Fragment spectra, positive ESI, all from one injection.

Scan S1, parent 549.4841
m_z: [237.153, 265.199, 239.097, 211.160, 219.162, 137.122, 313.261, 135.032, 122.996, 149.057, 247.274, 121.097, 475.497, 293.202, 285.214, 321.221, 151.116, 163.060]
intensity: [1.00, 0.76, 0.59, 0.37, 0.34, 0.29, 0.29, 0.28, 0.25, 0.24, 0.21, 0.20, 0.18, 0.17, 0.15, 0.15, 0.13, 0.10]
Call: Ion formula C35H65O4+; adduct and structure open. This scan alone may not settle the call. Much of the strong signal is not assigned to this ion. Elutes at 27.4 min.

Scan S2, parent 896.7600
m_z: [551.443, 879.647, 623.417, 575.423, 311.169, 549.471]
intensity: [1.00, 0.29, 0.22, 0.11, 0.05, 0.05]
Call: Ion formula probably C55H103NNaO6+. This ion alone may not settle the call. Confidence 0.61. Elutes at 27.2 min.
Peak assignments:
  551.443 = C35H60NaO3+

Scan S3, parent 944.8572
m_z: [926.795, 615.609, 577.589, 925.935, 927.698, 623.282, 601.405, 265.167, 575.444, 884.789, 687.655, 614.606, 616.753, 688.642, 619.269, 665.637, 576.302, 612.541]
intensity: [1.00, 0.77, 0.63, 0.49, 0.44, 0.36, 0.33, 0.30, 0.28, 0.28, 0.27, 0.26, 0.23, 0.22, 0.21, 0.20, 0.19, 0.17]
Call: Ion formula probably C60H114NO6+. Elutes at 27.5 min.

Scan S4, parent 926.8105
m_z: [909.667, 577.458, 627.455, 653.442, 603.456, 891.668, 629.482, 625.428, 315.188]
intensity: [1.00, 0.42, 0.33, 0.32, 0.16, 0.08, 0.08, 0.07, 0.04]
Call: Ion formula probably C59H108NO6+. Much of the strong signal is not assigned to this ion. Elutes at 27.7 min.

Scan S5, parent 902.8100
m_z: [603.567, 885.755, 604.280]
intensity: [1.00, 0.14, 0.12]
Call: Ion formula probably C57H108NO6+. Elutes at 27.8 min.
Peak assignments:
  603.567 = C40H75O3+

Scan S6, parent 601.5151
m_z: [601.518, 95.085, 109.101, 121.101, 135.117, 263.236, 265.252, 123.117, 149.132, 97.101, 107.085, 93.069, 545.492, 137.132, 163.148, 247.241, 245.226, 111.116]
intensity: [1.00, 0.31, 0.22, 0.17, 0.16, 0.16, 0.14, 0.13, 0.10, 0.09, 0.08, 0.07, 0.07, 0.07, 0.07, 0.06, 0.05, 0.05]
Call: Likely formula C39H70O5 ([M+H-H2O]+, ion C39H69O4+). Confidence 0.85. Elutes at 27.5 min.
Peak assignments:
  601.518 = precursor
  545.492 = C36H65O3+ loss of C3H4O
  265.252 = C18H33O+
  263.236 = C18H31O+
  247.241 = C18H31+
  245.226 = C18H29+
  163.148 = C12H19+
  149.132 = C11H17+
  137.132 = C10H17+
  135.117 = C10H15+
  123.117 = C9H15+
  121.101 = C9H13+
  111.116 = C8H15+
  109.101 = C8H13+
  107.085 = C8H11+
  97.101 = C7H13+
  95.085 = C7H11+
  93.069 = C7H9+

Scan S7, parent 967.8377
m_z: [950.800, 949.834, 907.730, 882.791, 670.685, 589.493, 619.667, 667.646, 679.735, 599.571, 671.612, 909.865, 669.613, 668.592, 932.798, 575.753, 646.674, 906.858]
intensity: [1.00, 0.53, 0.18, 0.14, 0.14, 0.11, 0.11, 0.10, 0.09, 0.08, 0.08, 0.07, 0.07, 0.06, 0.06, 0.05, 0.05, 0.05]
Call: Ion formula C61H111N2O6+; adduct and structure open. This ion alone may not settle the call. Elutes at 27.8 min.

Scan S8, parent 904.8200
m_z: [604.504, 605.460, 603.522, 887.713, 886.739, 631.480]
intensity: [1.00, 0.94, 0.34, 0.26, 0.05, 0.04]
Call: Ion formula probably C57H108NO6+. What was isolated is the M+2 isotope of that ion. Confidence 0.73. Elutes at 27.9 min.

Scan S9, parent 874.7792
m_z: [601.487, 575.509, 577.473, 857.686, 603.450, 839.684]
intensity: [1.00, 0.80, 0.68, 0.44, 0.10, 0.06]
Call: Ion formula C55H104NO6+; adduct and structure open. This scan alone may not settle the call. Elutes at 27.5 min.

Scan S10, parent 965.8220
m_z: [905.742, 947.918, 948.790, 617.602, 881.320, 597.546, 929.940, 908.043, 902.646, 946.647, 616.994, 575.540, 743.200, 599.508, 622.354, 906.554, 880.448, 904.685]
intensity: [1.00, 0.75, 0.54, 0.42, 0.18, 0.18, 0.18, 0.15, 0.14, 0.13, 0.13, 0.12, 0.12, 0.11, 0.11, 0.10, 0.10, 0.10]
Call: Ion formula probably C61H109N2O6+. This ion alone may not settle the call. Elutes at 27.3 min.

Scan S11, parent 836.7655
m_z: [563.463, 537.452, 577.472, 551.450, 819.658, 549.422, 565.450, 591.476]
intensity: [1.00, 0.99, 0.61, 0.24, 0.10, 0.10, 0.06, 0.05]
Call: Ion formula C52H102NO6+; adduct and structure open. This scan alone may not settle the call. Much of the strong signal is not assigned to this ion. Elutes at 27.7 min.

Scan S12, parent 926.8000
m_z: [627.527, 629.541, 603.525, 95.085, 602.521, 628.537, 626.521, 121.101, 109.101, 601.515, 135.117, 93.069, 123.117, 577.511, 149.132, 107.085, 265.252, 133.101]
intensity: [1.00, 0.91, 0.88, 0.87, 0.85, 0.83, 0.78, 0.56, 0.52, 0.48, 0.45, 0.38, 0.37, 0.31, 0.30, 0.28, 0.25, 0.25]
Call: Ion formula probably C59H106NO6+. What was isolated is the M+2 isotope of that ion. Elutes at 27.2 min.

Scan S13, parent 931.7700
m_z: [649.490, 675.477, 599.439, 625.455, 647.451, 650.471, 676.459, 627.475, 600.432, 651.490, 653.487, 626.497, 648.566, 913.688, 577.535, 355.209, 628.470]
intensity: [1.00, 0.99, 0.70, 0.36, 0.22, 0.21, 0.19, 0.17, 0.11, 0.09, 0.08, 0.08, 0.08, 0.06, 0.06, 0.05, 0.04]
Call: Ion formula probably C61H103O6+. This scan alone may not settle the call. Elutes at 27.7 min.

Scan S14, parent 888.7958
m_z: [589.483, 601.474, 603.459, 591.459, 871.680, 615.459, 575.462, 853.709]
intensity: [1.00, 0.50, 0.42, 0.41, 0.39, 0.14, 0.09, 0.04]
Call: Ion formula probably C56H106NO6+. This scan alone may not settle the call. Much of the strong signal is not assigned to this ion. Elutes at 27.7 min.

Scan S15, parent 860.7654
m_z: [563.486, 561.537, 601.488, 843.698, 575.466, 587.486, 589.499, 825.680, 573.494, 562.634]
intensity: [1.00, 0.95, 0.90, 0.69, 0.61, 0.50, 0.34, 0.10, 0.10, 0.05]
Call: Ion formula C54H102NO6+; adduct and structure open. Elutes at 27.2 min.

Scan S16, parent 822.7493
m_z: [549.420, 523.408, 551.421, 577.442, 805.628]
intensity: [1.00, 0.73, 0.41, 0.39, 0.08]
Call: Ion formula C51H100NO6+; adduct and structure open. This scan alone may not settle the call. Much of the strong signal is not assigned to this ion. Elutes at 27.6 min.

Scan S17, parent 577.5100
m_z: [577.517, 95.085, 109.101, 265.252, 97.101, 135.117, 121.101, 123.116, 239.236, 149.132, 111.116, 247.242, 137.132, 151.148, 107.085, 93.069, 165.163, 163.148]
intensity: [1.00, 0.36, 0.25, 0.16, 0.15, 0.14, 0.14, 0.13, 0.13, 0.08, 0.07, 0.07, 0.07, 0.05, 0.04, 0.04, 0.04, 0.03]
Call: Low-mass fragments fit 165.163 C12H21+, 163.148 C12H19+, 151.148 C11H19+, 149.132 C11H17+, 137.132 C10H17+, 135.117 C10H15+, 123.116 C9H15+, 121.101 C9H13+, 111.116 C8H15+, 109.101 C8H13+, 107.085 C8H11+, 97.101 C7H13+, 95.085 C7H11+, 93.069 C7H9+. Elutes at 27.5 min.

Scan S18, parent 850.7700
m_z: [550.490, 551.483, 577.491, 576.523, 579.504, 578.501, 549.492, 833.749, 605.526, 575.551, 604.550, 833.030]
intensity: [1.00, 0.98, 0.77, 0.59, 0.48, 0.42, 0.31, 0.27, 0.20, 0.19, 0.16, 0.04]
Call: Ion formula probably C53H102NO6+. What was isolated is the M+2 isotope of that ion. Elutes at 27.4 min.

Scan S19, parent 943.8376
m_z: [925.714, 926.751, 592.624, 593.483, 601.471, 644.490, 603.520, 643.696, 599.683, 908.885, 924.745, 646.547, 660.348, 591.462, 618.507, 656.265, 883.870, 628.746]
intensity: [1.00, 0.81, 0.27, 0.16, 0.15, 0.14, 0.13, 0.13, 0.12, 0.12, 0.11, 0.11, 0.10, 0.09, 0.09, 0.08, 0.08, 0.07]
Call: Ion formula C59H111N2O6+; adduct and structure open. This ion alone may not settle the call. Elutes at 27.9 min.

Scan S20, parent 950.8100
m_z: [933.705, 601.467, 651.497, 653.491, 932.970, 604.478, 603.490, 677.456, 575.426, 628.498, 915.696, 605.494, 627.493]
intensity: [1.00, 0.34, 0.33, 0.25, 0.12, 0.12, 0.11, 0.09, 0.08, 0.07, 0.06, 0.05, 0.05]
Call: Ion formula C61H108NO6+; adduct and structure open. This scan alone may not settle the call. Much of the strong signal is not assigned to this ion. Elutes at 27.3 min.

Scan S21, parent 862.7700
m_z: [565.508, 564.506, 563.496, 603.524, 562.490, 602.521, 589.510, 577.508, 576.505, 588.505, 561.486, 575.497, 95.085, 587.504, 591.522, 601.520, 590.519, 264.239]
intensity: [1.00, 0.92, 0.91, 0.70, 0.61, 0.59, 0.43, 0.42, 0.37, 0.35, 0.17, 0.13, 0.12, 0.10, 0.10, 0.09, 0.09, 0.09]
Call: Ion formula probably C54H102NO6+. What was isolated is the M+2 isotope of that ion. Elutes at 27.3 min.

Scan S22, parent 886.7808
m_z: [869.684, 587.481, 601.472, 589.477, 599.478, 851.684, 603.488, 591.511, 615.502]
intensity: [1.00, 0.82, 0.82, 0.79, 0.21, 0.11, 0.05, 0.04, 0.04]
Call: Ion formula probably C56H104NO6+. Much of the strong signal is not assigned to this ion. Elutes at 27.3 min.

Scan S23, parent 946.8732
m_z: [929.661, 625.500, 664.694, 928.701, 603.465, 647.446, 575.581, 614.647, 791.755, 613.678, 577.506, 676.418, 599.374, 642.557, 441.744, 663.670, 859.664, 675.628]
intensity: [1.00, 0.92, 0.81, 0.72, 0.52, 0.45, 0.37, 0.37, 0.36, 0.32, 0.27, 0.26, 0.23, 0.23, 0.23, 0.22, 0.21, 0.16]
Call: Ion formula probably C60H116NO6+. Elutes at 27.9 min.

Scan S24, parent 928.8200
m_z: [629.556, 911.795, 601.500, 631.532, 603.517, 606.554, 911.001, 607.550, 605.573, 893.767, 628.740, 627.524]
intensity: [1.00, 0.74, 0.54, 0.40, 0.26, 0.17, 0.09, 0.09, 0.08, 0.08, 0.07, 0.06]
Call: Ion formula probably C59H108NO6+. What was isolated is the M+2 isotope of that ion. Confidence 0.83. Elutes at 27.9 min.

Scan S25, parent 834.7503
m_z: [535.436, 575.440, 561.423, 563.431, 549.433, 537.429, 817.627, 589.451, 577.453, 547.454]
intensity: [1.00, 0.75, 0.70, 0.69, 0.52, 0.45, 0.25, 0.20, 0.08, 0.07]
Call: Ion formula probably C52H100NO6+. Elutes at 27.2 min.

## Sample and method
Sample origin: Homo sapiens
Mass spectrometer: LTQ Velos ETD
Clinical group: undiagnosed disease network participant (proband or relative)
Material: blood plasma
Method: LC-MS/MS lipidomics, positive mode
Project: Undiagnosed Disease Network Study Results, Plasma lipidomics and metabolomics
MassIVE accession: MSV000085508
